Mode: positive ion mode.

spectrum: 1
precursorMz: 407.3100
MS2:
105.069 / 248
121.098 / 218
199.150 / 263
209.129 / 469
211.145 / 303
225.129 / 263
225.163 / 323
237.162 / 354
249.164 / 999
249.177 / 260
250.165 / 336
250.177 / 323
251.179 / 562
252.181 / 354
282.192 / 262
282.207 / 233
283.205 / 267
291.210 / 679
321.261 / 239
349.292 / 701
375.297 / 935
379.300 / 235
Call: Small ions: 105.069 C8H9+. Elutes at 8.1 min.

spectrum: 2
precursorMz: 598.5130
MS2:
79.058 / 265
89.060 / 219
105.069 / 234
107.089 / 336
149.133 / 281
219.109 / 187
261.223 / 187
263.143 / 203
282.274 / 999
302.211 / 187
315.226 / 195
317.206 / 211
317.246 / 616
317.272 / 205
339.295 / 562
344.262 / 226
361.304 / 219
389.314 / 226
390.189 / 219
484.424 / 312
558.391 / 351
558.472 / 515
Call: Small ions: 149.133 C11H17+, 105.069 C8H9+, 89.060 C4H9O2+. Elutes at 8.2 min.

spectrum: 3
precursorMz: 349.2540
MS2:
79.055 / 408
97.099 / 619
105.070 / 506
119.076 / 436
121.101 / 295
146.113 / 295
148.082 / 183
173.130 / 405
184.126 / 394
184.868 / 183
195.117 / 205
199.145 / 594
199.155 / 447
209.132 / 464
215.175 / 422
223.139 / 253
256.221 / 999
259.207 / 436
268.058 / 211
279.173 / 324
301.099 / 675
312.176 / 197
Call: Small ions: 121.101 C9H13+, 105.070 C8H9+, 79.055 C6H7+. Elutes at 8.2 min.

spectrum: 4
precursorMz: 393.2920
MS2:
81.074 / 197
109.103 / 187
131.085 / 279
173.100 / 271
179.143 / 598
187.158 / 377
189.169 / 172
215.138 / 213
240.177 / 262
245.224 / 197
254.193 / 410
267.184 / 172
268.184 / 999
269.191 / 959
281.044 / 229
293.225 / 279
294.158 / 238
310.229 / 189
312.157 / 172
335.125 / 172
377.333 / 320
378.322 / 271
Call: Unknown. Elutes at 8.2 min.

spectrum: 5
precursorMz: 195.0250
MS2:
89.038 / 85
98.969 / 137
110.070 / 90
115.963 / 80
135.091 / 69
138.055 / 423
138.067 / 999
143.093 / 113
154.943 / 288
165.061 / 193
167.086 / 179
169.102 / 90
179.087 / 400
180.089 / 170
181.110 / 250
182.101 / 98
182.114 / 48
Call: No confident match or formula. Elutes at 8.2 min.

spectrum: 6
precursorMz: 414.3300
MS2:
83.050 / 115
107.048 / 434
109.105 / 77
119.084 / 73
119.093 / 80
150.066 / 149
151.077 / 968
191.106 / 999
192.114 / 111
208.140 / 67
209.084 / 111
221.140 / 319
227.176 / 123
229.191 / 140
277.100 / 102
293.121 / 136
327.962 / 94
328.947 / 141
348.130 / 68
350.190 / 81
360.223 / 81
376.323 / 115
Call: Small ions: 150.066 C7H8N3O+. Elutes at 8.1 min.

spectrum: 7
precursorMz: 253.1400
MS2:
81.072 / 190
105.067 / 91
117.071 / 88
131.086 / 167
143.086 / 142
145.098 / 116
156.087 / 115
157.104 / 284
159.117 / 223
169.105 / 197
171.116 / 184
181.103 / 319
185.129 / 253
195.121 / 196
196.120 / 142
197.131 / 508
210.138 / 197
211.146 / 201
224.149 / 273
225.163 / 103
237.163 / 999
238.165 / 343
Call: Unknown. Elutes at 8.3 min.

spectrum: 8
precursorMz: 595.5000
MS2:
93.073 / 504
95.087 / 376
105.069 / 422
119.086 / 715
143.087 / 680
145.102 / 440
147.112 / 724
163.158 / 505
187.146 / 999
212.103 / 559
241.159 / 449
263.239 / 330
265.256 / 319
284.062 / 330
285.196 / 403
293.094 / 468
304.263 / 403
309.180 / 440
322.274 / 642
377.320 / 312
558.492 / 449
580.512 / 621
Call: Small ions: 145.102 C11H13+, 119.086 C9H11+. Elutes at 8.3 min.

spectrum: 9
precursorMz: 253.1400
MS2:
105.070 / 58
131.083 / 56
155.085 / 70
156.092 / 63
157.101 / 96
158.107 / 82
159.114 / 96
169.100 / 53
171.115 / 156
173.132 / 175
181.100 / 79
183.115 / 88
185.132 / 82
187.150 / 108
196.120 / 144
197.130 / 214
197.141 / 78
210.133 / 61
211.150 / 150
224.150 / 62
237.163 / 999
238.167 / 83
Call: Not annotated. Elutes at 8.3 min.

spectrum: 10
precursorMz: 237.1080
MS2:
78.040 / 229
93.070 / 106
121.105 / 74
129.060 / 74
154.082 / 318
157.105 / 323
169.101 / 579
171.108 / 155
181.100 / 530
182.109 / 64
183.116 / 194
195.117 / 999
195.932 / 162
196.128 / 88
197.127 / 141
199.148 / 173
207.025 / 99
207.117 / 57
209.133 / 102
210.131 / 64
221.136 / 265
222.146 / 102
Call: Small ions: 93.070 C7H9+. Elutes at 8.3 min.

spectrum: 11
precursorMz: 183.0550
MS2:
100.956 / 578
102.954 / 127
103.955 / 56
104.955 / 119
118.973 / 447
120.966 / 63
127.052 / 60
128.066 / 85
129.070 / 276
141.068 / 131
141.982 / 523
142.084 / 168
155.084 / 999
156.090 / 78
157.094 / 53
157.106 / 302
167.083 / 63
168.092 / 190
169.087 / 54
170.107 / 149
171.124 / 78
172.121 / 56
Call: Unknown. Elutes at 8.3 min.

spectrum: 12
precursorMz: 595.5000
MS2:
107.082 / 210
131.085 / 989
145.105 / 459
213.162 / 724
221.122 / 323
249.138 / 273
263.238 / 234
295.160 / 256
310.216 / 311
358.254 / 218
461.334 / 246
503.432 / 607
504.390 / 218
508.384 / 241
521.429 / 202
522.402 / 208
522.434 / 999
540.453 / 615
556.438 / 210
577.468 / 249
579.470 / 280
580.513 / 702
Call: Small ions: 131.085 C10H11+, 107.082 C3H11N2O2+. Elutes at 8.2 min.

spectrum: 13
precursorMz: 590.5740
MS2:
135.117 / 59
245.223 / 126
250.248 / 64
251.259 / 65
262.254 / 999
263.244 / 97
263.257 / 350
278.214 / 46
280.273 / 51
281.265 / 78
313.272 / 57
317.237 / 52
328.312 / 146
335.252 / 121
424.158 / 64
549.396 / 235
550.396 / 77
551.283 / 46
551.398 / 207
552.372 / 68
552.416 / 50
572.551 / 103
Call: Ion formula probably C35H76NO5+. Elutes at 8.2 min.

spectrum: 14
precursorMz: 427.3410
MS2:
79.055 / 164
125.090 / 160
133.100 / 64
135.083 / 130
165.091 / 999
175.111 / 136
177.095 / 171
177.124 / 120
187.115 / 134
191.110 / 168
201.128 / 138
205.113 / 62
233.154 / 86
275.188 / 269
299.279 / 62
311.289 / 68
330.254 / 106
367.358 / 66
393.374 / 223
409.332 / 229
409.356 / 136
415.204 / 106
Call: Precursor loses H2O to 409.332. Ranked ion formulas (unconfirmed): C25H47O5+, score 0.36. Elutes at 8.1 min.

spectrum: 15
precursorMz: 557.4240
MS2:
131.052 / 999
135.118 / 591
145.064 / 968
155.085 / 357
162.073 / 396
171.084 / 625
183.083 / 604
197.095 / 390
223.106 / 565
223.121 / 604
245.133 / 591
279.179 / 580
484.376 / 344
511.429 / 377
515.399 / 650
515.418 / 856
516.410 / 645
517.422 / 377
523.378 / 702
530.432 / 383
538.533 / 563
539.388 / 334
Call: Small ions: 135.118 C10H15+. Elutes at 8.1 min.

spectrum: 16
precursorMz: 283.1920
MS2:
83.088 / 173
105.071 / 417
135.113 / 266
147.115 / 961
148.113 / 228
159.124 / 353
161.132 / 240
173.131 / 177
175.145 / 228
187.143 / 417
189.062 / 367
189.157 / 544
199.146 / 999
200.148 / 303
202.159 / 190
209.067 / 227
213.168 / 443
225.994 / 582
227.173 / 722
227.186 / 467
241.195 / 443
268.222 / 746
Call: Small ions: 161.132 C12H17+, 148.113 C10H14N+, 105.071 C8H9+. Elutes at 8.3 min.

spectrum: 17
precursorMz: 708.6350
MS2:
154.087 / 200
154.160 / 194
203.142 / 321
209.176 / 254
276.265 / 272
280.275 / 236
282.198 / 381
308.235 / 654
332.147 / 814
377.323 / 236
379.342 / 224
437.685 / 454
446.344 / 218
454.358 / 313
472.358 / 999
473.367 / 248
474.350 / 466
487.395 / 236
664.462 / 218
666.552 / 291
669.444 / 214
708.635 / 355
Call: Small ions: 154.160 C10H20N+, 154.087 C8H12NO2+. Elutes at 8.2 min.

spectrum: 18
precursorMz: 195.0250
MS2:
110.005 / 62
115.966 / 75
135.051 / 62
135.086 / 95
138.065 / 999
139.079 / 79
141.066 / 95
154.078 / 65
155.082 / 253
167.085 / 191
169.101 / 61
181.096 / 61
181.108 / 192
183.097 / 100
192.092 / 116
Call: No confident match or formula. Elutes at 8.2 min.

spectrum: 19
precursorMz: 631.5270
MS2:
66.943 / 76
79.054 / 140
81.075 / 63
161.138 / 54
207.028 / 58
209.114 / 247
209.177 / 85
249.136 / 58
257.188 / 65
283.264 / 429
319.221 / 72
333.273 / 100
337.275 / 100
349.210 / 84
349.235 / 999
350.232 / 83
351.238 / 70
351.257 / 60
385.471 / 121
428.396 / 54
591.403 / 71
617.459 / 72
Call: Small ions: 79.054 C6H7+. Ranked ion formulas (unconfirmed): C35H71N2O7+, score 0.19. Elutes at 8.1 min.

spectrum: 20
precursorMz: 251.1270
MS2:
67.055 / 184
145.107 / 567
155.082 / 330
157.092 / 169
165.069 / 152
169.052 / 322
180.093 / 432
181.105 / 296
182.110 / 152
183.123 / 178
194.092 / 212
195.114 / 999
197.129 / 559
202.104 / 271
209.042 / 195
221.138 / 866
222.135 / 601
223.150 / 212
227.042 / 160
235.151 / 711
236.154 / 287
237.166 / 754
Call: Small ions: 67.055 C5H7+. Elutes at 8.2 min.

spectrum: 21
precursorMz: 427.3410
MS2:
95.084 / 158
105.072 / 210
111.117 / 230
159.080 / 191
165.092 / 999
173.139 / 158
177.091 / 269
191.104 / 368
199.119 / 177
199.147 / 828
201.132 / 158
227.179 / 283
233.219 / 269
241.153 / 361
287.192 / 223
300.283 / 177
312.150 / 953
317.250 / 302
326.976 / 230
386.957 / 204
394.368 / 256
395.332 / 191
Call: Small ions: 111.117 C8H15+. Elutes at 8.1 min.

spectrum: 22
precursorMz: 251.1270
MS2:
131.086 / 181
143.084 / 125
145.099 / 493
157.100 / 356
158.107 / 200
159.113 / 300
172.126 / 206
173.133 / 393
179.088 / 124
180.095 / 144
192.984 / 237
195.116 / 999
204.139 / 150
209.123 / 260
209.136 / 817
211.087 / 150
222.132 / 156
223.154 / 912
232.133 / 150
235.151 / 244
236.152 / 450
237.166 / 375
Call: Small ions: 173.133 C13H17+, 159.113 C7H15N2O2+, 131.086 C10H11+. Elutes at 8.2 min.

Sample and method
Instrument: Xevo TQ MS
Study design: Pure cultures of the hyperparasitic fungus Lecanicillium psalliotae were grown on different solid substrates (oats, brown rice, white rice, coffee) to compare their metabolite profiles. Runs include blanks and a pooled QC.
Run type: blank
Study: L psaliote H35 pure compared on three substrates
Tags: Hyperparasite fungi
